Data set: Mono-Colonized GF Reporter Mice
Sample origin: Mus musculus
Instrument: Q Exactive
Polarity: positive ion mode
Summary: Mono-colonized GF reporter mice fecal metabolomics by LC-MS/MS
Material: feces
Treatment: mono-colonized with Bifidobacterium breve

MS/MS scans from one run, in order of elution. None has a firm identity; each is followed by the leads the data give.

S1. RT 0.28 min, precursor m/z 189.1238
# S, 25-100%
60.0812 [C3H10N+]; 70.0291 [C3H4NO+]; 72.0811 [C4H10N+]; 76.0396 [C2H6NO2+]; 84.0809 [C5H10N+]; 126.0916 [C7H12NO+]; 129.1025 [C6H13N2O+]; 130.0502 [C5H8NO3+]; 130.0866 [C6H12NO2+]; 145.0611 [C5H9N2O3+]
# M, 5-25%
70.0654 [C4H8N+]; 74.0239 [C2H4NO2+]; 80.9480; 82.9450; 85.0842; 100.0758 [C5H10NO+]; 102.0550 [C4H8NO2+]; 128.0708 [C6H10NO2+]; 128.9509; 144.1022 [C7H14NO2+]; 147.1129 [C6H15N2O2+]; 189.1237 [precursor]
C8H17N2O3+; most likely C8H16N2O3 as [M+H]+. No structure assigned.
Chance of each structure for C8H16N2O3 [M+H]+: N-alpha-acetyllysine, CC(=O)NC(CCCCN)C(=O)O, p=0.09 | CC(C)NC(=O)CCC(N)C(=O)O, p=0.03 | not listed, p=0.88

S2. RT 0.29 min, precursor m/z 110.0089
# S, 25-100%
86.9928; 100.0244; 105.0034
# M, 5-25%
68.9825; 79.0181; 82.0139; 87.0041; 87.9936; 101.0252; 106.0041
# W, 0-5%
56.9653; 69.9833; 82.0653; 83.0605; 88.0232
Likely magnesium adduct ion: MgC3H4NO2+.

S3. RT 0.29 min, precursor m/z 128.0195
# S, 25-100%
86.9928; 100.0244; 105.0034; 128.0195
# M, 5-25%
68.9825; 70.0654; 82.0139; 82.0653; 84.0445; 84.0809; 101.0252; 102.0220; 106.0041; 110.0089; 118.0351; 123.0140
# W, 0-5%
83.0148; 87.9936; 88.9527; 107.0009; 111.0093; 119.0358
Likely magnesium adduct ion: MgC3H6NO3+.

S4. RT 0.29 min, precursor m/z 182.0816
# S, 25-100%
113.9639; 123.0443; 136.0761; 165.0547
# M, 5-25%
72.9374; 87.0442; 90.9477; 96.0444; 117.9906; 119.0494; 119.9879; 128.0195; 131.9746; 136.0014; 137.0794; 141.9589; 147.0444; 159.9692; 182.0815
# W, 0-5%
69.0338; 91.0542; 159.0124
Composition C9H12NO3+; not identified further. Some main peaks are unassigned, so the spectrum may be mixed.

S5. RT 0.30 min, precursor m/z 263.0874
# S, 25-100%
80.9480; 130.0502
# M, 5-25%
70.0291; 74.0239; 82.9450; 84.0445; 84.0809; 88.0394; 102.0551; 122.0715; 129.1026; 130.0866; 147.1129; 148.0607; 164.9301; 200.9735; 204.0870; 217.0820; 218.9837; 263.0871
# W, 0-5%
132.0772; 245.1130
C9H15N2O7+; most likely C9H14N2O7 as [M+H]+. No structure assigned. Some main peaks are unassigned, so the spectrum may be mixed.

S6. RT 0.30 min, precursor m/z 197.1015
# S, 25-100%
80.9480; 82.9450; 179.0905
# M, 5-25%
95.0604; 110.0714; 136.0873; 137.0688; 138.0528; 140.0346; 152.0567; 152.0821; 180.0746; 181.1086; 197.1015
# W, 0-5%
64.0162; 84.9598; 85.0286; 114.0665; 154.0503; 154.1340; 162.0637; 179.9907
Best ion formula, uncertain: C6H14N4NaO2+. Some main peaks are unassigned, so the spectrum may be mixed.

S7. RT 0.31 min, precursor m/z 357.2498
# S, 25-100%
70.0655 [C4H8N+]; 72.0811 [C4H10N+]; 84.0809 [C5H10N+]; 269.1245; 357.2498 [precursor]
# M, 5-25%
80.9480; 85.0285 [C4H5O2+]; 86.0965 [C5H12N+]; 116.0708 [C5H10NO2+]; 129.1025 [C6H13N2O+]; 130.0865 [C6H12NO2+]; 133.0611 [C4H9N2O3+]; 142.0867 [C7H12NO2+]; 155.0451 [C6H7N2O3+]; 158.0812 [C7H12NO3+]; 159.0765 [C6H11N2O3+]; 164.0820 [C8H10N3O+]; 195.0406 [C8H7N2O4+]; 229.1550 [C11H21N2O3+]; 236.1030; 311.1349; 341.1451
Best ion formula, uncertain: C17H33N4O4+. This scan alone may not settle the call.
Chance of each structure for C17H32N4O4 [M+H]+: Pro-Lys-Ile, CCC(C)C(NC(=O)C(CCCCN)NC(=O)C1CCCN1)C(=O)O, p=0.09 | Ile-Lys-Pro, CCC(C)C(N)C(=O)NC(CCCCN)C(=O)N1CCCC1C(=O)O, p=0.04 | Lys-Ile-Pro, CCC(C)C(NC(=O)C(N)CCCCN)C(=O)N1CCCC1C(=O)O, p=0.04 | prolylisoleucyllysine, CCC(C)C(NC(=O)C1CCCN1)C(=O)NC(CCCCN)C(=O)O, p=0.04 | not listed, p=0.79

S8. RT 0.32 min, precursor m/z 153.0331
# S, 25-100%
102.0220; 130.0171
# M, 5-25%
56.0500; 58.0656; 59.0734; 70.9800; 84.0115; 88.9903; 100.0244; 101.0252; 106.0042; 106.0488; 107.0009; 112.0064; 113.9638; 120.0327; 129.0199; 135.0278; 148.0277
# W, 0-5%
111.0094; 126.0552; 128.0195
Likely magnesium adduct ion: MgC5H9N2S+.
